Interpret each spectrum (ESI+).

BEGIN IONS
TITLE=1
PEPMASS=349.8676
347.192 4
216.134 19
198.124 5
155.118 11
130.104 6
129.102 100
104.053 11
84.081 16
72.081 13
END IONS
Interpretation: Small ions: 84.081 C5H10N+, 72.081 C4H10N+. It comes off at 174 s.

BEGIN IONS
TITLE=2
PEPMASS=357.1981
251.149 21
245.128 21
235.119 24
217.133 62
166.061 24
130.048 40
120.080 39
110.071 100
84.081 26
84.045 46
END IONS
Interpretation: Small ions: 120.080 C8H10N+, 110.071 C5H8N3+, 84.081 C5H10N+, 84.045 C4H6NO+. It comes off at 174 s.

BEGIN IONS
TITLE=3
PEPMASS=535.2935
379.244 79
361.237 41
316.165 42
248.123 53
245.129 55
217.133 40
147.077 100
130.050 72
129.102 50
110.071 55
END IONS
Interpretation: Small ions: 130.050 C5H8NO3+, 110.071 C5H8N3+. It comes off at 176 s.

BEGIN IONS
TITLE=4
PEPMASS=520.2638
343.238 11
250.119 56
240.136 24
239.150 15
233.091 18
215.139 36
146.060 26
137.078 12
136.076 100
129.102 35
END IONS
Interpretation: Small ions: 136.076 C8H10NO+, 129.102 C6H13N2O+. It comes off at 180 s.

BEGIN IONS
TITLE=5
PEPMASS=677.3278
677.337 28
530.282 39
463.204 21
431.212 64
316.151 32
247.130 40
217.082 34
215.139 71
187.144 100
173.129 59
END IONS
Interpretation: Unknown. It comes off at 182 s.

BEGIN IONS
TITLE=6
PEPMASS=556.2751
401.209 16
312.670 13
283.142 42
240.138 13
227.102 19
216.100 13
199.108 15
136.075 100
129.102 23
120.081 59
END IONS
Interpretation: Likely formula C28H37N5O7 ([M+H]+, ion C28H38N5O7+). Confidence 0.79. It comes off at 183 s.
Assigned peaks: 240.138 C16H18NO+; 227.102 C10H15N2O4+; 199.108 C9H15N2O3+; 136.075 C8H10NO+; 129.102 C6H13N2O+; 120.081 C8H10N+

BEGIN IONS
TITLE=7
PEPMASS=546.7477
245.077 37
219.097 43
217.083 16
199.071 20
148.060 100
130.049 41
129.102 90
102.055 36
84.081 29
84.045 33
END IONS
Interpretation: Small ions: 130.049 C5H8NO3+, 129.102 C6H13N2O+, 102.055 C4H8NO2+, 84.081 C5H10N+. It comes off at 184 s.

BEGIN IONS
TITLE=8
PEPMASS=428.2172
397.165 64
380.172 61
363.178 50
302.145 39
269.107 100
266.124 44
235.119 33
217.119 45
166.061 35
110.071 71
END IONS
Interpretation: Small ions: 110.071 C5H8N3+. It comes off at 185 s.

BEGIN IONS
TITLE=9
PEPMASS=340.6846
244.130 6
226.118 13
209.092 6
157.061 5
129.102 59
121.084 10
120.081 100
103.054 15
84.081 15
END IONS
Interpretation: Small ions: 129.102 C6H13N2O+, 120.081 C8H10N+, 103.054 C8H7+, 84.081 C5H10N+. It comes off at 186 s.

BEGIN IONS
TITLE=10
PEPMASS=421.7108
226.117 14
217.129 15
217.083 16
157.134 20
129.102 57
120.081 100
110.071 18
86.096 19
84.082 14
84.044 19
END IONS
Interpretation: Small ions: 157.134 C8H17N2O+, 120.081 C8H10N+, 110.071 C5H8N3+, 86.096 C5H12N+, 84.044 C4H6NO+. It comes off at 187 s.

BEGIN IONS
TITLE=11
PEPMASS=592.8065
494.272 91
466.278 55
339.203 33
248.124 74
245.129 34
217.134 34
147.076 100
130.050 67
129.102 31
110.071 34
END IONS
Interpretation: Small ions: 147.076 C5H11N2O3+, 130.050 C5H8NO3+, 129.102 C6H13N2O+. It comes off at 187 s.

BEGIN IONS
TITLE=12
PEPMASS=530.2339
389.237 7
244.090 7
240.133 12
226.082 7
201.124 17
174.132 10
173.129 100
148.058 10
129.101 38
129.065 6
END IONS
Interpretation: Small ions: 173.129 C8H17N2O2+, 129.065 C5H9N2O2+. It comes off at 188 s.

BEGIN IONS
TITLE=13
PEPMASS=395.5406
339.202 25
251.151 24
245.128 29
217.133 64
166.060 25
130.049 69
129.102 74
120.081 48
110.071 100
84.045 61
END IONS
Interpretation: Small ions: 130.049 C5H8NO3+, 129.102 C6H13N2O+, 120.081 C8H10N+, 110.071 C5H8N3+, 84.045 C4H6NO+. It comes off at 189 s.

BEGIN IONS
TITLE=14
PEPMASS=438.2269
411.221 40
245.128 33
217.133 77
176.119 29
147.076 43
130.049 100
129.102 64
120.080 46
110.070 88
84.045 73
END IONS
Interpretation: Small ions: 147.076 C5H11N2O3+, 130.049 C5H8NO3+, 129.102 C6H13N2O+, 84.045 C4H6NO+. It comes off at 189 s.

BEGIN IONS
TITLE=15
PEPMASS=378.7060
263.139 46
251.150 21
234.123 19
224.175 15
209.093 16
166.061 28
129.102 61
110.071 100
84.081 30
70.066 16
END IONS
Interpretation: Small ions: 110.071 C5H8N3+, 84.081 C5H10N+. It comes off at 190 s.

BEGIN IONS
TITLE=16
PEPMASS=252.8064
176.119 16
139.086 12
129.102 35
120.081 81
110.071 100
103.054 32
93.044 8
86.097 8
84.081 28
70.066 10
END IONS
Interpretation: No annotation. It comes off at 191 s.

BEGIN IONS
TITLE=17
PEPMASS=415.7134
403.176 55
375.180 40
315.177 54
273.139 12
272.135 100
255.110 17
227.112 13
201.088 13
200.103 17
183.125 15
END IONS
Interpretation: Unassigned. It comes off at 192 s.

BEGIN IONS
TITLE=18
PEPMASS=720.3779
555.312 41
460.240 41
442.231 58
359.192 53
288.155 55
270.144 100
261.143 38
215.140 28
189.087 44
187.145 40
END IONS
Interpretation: Likely formula C30H53N7O13 ([M+H]+, ion C30H54N7O13+). Confidence 0.80. It comes off at 194 s.
Assigned peaks: 288.155 C12H22N3O5+; 270.144 C12H20N3O4+; 189.087 C7H13N2O4+

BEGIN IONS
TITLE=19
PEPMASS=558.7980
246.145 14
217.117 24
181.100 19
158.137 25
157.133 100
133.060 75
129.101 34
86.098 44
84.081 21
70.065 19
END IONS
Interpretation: Small ions: 84.081 C5H10N+, 70.065 C4H8N+. It comes off at 194 s.

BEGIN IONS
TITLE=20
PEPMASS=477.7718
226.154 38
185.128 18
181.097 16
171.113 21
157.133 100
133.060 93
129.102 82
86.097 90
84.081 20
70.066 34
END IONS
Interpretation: Small ions: 86.097 C5H12N+, 84.081 C5H10N+, 70.066 C4H8N+. It comes off at 195 s.

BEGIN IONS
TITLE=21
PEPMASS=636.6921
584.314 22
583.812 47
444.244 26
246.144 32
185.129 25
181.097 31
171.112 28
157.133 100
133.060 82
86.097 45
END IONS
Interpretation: Small ions: 86.097 C5H12N+. It comes off at 196 s.

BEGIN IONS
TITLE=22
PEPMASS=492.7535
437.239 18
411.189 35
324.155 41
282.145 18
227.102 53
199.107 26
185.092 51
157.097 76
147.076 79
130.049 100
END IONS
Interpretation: Small ions: 147.076 C5H11N2O3+, 130.049 C5H8NO3+. It comes off at 199 s.

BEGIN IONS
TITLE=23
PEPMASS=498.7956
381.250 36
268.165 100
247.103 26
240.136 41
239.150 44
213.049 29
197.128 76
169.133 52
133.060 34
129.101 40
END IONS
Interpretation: Unassigned. It comes off at 199 s.

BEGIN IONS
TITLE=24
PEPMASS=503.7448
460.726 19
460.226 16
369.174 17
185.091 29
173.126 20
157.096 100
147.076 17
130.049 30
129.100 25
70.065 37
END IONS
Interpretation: Small ions: 147.076 C5H11N2O3+, 130.049 C5H8NO3+, 70.065 C4H8N+. It comes off at 199 s.

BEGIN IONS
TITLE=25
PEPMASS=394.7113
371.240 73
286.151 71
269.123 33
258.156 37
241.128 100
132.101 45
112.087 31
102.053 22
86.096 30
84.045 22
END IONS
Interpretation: Small ions: 86.096 C5H12N+, 84.045 C4H6NO+. It comes off at 200 s.

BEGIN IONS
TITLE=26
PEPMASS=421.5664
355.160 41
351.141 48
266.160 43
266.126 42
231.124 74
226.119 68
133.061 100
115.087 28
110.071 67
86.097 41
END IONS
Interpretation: Small ions: 115.087 C5H11N2O+, 110.071 C5H8N3+, 86.097 C5H12N+. It comes off at 201 s.

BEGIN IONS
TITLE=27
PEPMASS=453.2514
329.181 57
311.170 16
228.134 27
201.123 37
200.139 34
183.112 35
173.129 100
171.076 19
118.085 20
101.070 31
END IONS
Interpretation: Small ions: 173.129 C8H17N2O2+, 171.076 C7H11N2O3+, 101.070 C4H9N2O+. It comes off at 202 s.

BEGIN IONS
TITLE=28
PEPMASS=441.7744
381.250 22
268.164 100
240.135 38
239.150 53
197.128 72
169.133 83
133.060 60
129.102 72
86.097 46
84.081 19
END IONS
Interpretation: Small ions: 129.102 C6H13N2O+, 86.097 C5H12N+, 84.081 C5H10N+. It comes off at 203 s.

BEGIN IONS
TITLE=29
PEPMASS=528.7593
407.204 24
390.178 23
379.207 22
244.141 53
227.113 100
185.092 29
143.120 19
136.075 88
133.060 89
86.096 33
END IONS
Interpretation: Small ions: 86.096 C5H12N+. It comes off at 204 s.

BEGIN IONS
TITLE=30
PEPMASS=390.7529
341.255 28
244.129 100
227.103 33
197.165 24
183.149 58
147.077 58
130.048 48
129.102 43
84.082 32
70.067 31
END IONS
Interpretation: No annotation. It comes off at 204 s.

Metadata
Source: Bos taurus (cow) with fermenting bacteria
Acquired on: maXis
Sample: brand: Sun Valley Dairy; method: C18 reverse phase, positive ESI, maXis Impact; material: yogurt; extract: ethanol-water (19:1)
Project: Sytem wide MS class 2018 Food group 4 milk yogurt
